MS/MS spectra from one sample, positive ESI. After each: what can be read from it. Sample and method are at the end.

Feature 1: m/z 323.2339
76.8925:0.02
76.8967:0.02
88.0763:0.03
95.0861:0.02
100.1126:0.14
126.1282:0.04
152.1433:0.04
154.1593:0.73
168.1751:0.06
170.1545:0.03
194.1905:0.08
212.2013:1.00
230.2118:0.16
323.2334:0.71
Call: Fragments with one fitting formula: 168.1751 C11H22N+, 154.1593 C10H20N+, 100.1126 C6H14N+. Ranked ion formulas (unconfirmed): C18H31N2O3+, score 0.73. Top candidate: [M+H]+ of C18H30N2O3. Retention time: 3.7 min.

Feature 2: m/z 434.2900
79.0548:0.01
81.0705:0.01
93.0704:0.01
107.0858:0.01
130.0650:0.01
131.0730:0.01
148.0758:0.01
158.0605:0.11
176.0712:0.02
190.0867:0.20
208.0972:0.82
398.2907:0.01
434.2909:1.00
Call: Ion formula probably C25H40NO5+. (p = 0.81). Retention time: 4.4 min.

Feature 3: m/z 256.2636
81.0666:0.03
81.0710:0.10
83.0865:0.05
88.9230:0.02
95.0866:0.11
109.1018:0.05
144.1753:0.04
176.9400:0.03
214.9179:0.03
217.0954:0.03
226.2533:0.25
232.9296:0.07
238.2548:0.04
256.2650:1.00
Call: Losses from the precursor: H2O to 238.2548, CH2O to 226.2533. Ion C16H34NO+, likely [M+H]+ of C16H33NO; structure open. (p = 0.79). Retention time: 4.5 min.

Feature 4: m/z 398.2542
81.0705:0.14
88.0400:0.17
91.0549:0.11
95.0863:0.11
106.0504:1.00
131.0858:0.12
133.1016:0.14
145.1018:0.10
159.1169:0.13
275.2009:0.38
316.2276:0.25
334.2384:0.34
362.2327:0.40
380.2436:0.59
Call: Losses from the precursor: CH2O2 + H2O to 334.2384. Ion C21H36NO6+, likely [M+H]+ of C21H35NO6; structure open. (p = 0.76). Retention time: 4.9 min.
Chance of each structure for C21H35NO6 [M+H]+: CCCCCC(O)C=CC1CCC(=O)C1CCCCC(=O)NC(CO)C(=O)O (in silico) (0.08); other (0.92)

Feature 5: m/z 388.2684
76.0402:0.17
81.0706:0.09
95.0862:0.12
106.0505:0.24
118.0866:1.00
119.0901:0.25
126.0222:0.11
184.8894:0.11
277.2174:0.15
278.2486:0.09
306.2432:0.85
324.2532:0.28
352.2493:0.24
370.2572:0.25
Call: Losses from the precursor: 2 H2O to 352.2493, CH2O2 + H2O to 324.2532. Fragments with one fitting formula: 118.0866 C5H12NO2+, 106.0505 C3H8NO3+, 76.0402 C2H6NO2+. Ranked ion formulas (unconfirmed): C20H38NO6+, score 0.76. Top candidate: [M+H]+ of C20H37NO6. Retention time: 5.0 min.

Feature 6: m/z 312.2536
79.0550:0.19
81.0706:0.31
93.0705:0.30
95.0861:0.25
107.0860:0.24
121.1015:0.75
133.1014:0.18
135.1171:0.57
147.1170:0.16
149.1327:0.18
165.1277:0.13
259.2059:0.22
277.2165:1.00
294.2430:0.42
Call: Losses from the precursor: H2O to 294.2430, H2O + NH3 to 277.2165. Composition C18H34NO3+; not identified further. (p = 1.00). Retention time: 5.4 min.

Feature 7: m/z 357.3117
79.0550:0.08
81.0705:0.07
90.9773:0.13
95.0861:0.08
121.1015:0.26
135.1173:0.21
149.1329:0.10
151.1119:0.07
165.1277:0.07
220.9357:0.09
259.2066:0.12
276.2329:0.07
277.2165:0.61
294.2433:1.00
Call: Ion formula probably C20H41N2O3+. This spectrum alone may not be enough to confirm it. (p = 0.64). Retention time: 5.4 min.
Chance of each structure for C20H40N2O3 [M+H]+: carboxymethyl-dimethyl-[3-(tridecanoylamino)propyl]azanium, CCCCCCCCCCCCC(=O)NCCC[N+](C)(C)CC(=O)[O-] (0.18); 2,5-diaminopentanoic acid pentadecanoic acid, CCCCCCCCCCCCCCC(=O)NC(CCCN)C(=O)O (0.12); other (0.70)

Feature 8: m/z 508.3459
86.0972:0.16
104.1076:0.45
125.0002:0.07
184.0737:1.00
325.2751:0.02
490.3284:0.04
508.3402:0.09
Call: Fragments with one fitting formula: 104.1076 C5H14NO+, 86.0972 C5H12N+. Retention time: 5.5 min.

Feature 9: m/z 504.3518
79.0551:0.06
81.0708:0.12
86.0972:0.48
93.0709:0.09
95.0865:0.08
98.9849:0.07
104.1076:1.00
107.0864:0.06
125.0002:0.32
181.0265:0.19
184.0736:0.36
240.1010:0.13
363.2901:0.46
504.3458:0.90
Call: Fragments with one fitting formula: 104.1076 C5H14NO+, 86.0972 C5H12N+, 81.0708 C6H9+. Retention time: 5.7 min.

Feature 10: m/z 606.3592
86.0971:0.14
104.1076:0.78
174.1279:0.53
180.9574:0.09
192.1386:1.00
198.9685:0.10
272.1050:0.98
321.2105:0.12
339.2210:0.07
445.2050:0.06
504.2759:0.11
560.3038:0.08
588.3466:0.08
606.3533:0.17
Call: Fragments with one fitting formula: 174.1279 C12H16N+, 104.1076 C5H14NO+, 86.0971 C5H12N+. Retention time: 5.8 min.

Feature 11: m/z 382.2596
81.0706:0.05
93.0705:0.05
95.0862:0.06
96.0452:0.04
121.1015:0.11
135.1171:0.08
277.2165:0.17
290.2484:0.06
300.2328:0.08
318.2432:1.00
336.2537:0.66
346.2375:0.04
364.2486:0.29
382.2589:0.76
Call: Ion formula probably C21H36NO5+. Retention time: 6.3 min.

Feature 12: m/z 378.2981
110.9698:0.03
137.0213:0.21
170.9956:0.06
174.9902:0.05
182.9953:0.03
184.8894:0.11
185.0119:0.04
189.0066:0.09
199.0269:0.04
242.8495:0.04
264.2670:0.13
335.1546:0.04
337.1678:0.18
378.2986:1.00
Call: Composition C21H41NNaO3+; not identified further. Another ion of the same compound would help confirm this. Retention time: 8.5 min.

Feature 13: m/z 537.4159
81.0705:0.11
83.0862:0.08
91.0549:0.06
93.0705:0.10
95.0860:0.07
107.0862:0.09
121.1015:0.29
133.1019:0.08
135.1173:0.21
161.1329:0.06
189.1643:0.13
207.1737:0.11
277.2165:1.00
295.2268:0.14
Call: Ion formula probably C32H57O6+. Retention time: 9.6 min.

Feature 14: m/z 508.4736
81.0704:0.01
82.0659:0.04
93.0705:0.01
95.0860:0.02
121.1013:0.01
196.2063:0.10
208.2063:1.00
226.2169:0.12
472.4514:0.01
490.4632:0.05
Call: A weak lead: Cer 32:2;O2, C32H61NO3, [M+H]+. (p = 0.58). Retention time: 11.4 min.

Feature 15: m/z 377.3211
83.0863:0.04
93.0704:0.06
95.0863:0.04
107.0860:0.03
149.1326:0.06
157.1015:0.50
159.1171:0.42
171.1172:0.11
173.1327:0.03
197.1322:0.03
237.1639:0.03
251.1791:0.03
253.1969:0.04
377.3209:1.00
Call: Ion formula probably C28H41+. (p = 0.74). Retention time: 12.1 min.

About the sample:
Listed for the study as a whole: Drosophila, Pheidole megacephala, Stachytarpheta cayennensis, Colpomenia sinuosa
Mass spectrometer: Q Exactive
Preparation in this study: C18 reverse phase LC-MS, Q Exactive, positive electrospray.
Sample metadata: method: C18 reverse phase, positive mode, Q Exactive; extract: methanol-water (4:1); latitude and longitude as deposited: 21.63 N, 158.04 W; material: insect
Project: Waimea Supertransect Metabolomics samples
